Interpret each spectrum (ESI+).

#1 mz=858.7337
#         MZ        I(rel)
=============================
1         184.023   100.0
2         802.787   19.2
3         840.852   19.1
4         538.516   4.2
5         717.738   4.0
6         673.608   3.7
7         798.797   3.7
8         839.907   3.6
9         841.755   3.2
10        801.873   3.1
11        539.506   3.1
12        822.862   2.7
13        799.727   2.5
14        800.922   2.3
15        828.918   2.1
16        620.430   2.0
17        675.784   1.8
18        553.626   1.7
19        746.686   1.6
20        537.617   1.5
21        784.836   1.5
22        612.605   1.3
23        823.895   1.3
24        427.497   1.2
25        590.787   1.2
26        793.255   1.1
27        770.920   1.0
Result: Tentative composition C50H101NO7P+. A better scan would help confirm this. RT 4148 s.

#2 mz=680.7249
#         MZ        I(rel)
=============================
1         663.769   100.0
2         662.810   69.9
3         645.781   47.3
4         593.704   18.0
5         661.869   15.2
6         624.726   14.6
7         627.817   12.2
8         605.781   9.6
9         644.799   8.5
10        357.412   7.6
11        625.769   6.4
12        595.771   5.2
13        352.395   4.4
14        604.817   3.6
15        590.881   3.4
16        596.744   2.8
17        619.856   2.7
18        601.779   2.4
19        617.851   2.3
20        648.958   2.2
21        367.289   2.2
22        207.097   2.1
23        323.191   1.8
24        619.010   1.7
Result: Reads as inorganic or metal-containing ion. Confidence 0.65. RT 4157 s.

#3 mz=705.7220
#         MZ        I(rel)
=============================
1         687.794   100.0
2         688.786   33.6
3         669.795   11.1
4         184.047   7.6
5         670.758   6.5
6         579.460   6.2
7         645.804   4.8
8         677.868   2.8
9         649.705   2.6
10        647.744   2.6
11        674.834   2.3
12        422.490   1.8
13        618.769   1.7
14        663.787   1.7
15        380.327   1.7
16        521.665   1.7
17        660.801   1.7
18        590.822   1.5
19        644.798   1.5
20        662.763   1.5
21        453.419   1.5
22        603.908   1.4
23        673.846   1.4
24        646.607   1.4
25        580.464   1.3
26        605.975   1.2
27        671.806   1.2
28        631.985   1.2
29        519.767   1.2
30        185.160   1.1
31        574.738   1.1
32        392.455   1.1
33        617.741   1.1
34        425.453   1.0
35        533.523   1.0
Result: Tentative composition C46H93N2O2+. A better scan would help confirm this. Some main peaks are unassigned, so the spectrum may be mixed. RT 4158 s.

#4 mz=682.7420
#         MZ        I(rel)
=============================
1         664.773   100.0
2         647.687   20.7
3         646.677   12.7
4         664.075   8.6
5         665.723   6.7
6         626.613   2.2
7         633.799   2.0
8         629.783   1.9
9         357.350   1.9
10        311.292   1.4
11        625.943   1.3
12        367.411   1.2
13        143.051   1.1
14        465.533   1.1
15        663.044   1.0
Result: Reads as inorganic or metal-containing ion. Confidence 0.65. RT 4159 s.

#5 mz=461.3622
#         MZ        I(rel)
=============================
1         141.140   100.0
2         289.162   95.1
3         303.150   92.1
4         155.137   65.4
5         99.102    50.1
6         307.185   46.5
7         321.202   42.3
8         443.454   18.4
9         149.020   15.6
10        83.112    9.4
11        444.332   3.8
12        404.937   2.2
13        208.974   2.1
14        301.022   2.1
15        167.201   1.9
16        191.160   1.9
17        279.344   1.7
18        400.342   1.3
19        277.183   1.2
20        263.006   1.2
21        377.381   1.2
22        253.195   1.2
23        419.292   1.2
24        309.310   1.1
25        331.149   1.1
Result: Composition C29H49O4+; not identified further. A better scan would help confirm this. Some main peaks are unassigned, so the spectrum may be mixed. RT 4165 s.

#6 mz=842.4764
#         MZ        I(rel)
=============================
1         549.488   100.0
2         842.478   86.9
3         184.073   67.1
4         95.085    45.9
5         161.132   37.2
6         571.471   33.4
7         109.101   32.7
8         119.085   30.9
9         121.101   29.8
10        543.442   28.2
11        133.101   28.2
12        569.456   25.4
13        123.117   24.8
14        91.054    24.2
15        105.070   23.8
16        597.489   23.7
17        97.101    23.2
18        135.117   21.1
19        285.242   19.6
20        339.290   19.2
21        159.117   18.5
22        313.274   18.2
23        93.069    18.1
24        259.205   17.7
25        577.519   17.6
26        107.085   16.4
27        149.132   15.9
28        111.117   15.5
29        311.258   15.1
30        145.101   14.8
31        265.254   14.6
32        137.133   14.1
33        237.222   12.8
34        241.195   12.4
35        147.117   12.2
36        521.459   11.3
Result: By mass alone: 161.132 C12H17+, 159.117 C12H15+, 149.132 C11H17+, 147.117 C11H15+, 145.101 C11H13+, 137.133 C10H17+, 135.117 C10H15+, 133.101 C10H13+, 123.117 C9H15+, 121.101 C9H13+, 119.085 C9H11+, 111.117 C8H15+, 109.101 C8H13+, 107.085 C8H11+, 105.070 C8H9+, 97.101 C7H13+, 95.085 C7H11+, 93.069 C7H9+, 91.054 C7H7+. RT 4167 s.

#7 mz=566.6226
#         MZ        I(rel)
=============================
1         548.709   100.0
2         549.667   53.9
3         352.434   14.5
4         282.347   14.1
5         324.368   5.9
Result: Composition C38H80NO+; not identified further. A better scan would help confirm this. RT 4177 s.

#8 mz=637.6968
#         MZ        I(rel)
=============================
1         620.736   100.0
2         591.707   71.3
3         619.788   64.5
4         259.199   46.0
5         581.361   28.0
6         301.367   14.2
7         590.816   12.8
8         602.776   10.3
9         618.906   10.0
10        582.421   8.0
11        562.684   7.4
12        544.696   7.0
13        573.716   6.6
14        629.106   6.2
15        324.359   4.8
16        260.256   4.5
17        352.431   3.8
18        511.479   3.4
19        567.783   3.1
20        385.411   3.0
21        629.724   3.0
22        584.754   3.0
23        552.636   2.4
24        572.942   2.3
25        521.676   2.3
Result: Reads as inorganic or metal-containing ion. Confidence 0.65. RT 4185 s.

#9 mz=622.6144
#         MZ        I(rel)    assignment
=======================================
1         622.612   100.0     C40H80NO3+ precursor
2         282.316   27.1      C19H40N+
3         370.332   11.2      C22H44NO3+
4         267.269   4.1       C18H35O+
5         103.039   3.7       C4H7O3+
6         323.331   3.6       C22H43O+
7         324.327   3.0       C21H42NO+
8         296.331   2.4       C20H42N+
9         283.319   2.3
10        298.311   2.3       C19H40NO+
11        591.628   2.0
12        604.585   2.0
13        604.659   1.6
14        300.326   1.5       C19H42NO+
15        118.050   1.5       C4H8NO3+
16        592.635   1.4
17        398.363   1.3       C24H48NO3+
18        352.322   1.2       C22H42NO2+
19        371.335   1.1
20        326.342   0.9
21        146.081   0.7
22        300.291   0.6
23        356.388   0.6
24        384.348   0.6
Result: Tentative composition C40H80NO3+. A better scan would help confirm this. Confidence 0.69. RT 4188 s.

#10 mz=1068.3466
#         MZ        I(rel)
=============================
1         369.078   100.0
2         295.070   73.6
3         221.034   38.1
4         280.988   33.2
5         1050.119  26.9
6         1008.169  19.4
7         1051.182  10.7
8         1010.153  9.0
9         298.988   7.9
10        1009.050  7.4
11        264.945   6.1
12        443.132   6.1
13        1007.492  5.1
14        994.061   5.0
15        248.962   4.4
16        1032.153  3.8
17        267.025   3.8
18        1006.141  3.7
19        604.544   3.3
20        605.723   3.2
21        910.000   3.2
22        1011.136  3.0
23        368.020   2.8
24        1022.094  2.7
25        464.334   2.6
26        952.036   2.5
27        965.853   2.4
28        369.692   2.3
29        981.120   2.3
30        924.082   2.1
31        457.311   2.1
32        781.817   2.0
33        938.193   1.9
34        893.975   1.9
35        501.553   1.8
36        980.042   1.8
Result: Reads as siloxane background ion. A better scan would help confirm this. Confidence 0.93. RT 4190 s.

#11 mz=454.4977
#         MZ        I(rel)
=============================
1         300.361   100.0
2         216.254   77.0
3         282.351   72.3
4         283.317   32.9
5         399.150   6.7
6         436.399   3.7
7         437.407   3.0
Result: Composition C30H64NO+; not identified further. A better scan would help confirm this. Some main peaks are unassigned, so the spectrum may be mixed. RT 4191 s.

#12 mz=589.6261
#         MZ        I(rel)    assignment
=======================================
1         109.101   100.0     C8H13+
2         123.117   92.2      C9H15+
3         95.085    68.5      C7H11+
4         151.148   47.3      C11H19+
5         97.101    46.4      C7H13+
6         137.133   44.5      C10H17+
7         111.117   37.2      C8H15+
8         99.080    28.3      C6H11O+
9         165.164   21.4      C12H21+
10        141.127   10.9      C9H17O+
11        125.132   9.6       C9H17+
12        169.159   8.8       C11H21O+
13        127.112   7.8       C8H15O+
14        193.195   6.8       C14H25+
15        179.180   6.6       C13H23+
16        113.096   5.9       C7H13O+
17        121.101   5.8       C9H13+
18        211.206   5.6       C14H27O+
19        107.085   5.5       C8H11+
20        183.175   5.3       C12H23O+
21        295.299   5.2       C20H39O+
22        155.144   4.3       C10H19O+
23        253.252   4.3       C17H33O+
24        207.210   4.2       C15H27+
25        348.364   4.1
26        267.272   3.9
27        93.070    3.3
28        337.344   3.2
29        197.190   3.1
30        225.222   3.1
31        349.367   2.8
32        149.860   2.5
33        167.144   2.5
34        96.080    2.4
35        163.148   2.4
36        393.769   2.2
Result: Tentative composition C41H81O+. Confidence 0.52. RT 4191 s.

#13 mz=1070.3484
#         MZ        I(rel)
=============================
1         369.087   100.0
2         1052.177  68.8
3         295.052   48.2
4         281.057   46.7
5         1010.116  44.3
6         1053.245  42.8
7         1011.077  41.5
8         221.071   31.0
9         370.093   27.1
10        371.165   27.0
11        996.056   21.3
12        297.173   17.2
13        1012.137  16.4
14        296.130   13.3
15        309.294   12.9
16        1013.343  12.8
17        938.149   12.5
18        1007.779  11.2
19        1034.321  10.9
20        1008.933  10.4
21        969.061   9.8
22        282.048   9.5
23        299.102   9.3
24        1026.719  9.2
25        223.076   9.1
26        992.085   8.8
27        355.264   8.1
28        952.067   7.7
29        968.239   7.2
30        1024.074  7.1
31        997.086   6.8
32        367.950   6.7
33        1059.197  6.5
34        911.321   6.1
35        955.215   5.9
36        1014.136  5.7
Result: Reads as siloxane background ion. A better scan would help confirm this. Confidence 0.93. RT 4193 s.

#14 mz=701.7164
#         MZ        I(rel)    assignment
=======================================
1         109.101   100.0     C8H13+
2         123.117   83.3      C9H15+
3         95.085    71.2      C7H11+
4         113.060   59.5      C6H9O2+
5         137.132   57.6      C10H17+
6         151.148   41.1      C11H19+
7         97.101    31.0      C7H13+
8         137.096   28.3      C9H13O+
9         123.080   24.4      C8H11O+
10        111.117   23.1      C8H15+
11        121.101   21.6      C9H13+
12        155.107   21.2      C9H15O2+
13        165.164   18.9      C12H21+
14        151.112   18.7      C10H15O+
15        107.085   16.6      C8H11+
16        179.143   15.5      C12H19O+
17        109.065   15.0      C7H9O+
18        127.075   14.7      C7H11O2+
19        149.132   14.2      C11H17+
20        165.127   13.3      C11H17O+
21        141.091   12.9      C8H13O2+
22        135.117   12.8      C10H15+
23        111.080   11.7      C7H11O+
24        193.159   11.2      C13H21O+
25        179.180   11.2      C13H23+
26        125.096   10.2      C8H13O+
27        163.148   10.0      C12H19+
28        125.132   9.6       C9H17+
29        169.122   8.3       C10H17O2+
30        119.085   8.2       C9H11+
31        221.190   8.1       C15H25O+
32        161.132   7.8       C12H17+
33        193.195   7.5       C14H25+
34        175.148   7.5       C13H19+
35        93.070    7.2       C7H9+
36        177.164   7.1       C13H21+
Result: Tentative composition C48H93O2+. A better scan would help confirm this. Confidence 0.80. RT 4198 s.
Ranked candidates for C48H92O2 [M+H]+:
- triacontyl (9Z,12Z)-octadeca-9,12-dienoate, CCCCCC=CCC=CCCCCCCCC(=O)OCCCCCCCCCCCCCCCCCCCCCCCCCCCCCC (0.06)
- [(9Z,12Z)-octadeca-9,12-dienyl] triacontanoate, CCCCCC=CCC=CCCCCCCCCOC(=O)CCCCCCCCCCCCCCCCCCCCCCCCCCCCC (0.05)
- [(Z)-triacont-21-enyl] (Z)-octadec-9-enoate, CCCCCCCCC=CCCCCCCCCCCCCCCCCCCCCOC(=O)CCCCCCCC=CCCCCCCCC (0.03)
- none of these (0.86)

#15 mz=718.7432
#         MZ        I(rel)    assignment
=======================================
1         701.714   100.0     C48H93O2+ (loss of NH3)
2         700.774   21.4
3         683.704   8.3       C48H91O+ (loss of H2O + NH3)
4         662.700   4.2
5         682.753   2.5
6         686.798   2.1
7         699.870   1.8
8         665.796   1.7
9         660.747   1.6
10        577.579   1.5
11        658.705   1.3
Result: Tentative composition C48H96NO2+. Confidence 0.81. RT 4203 s.

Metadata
Organism: Homo sapiens
MS platform: LTQ Orbitrap Velos
Study design: Primary human microvascular endothelial cells were infected with icMERS-CoV or mock-treated, and lipids were profiled over a 0 to 48 h time course. The design compares infected cells with time-matched mock controls to capture the host lipidome response.
Time: 48 h
Extract: MPLEx chloroform phase (lipids)
Material: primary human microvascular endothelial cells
Treatment: mock infection
Method: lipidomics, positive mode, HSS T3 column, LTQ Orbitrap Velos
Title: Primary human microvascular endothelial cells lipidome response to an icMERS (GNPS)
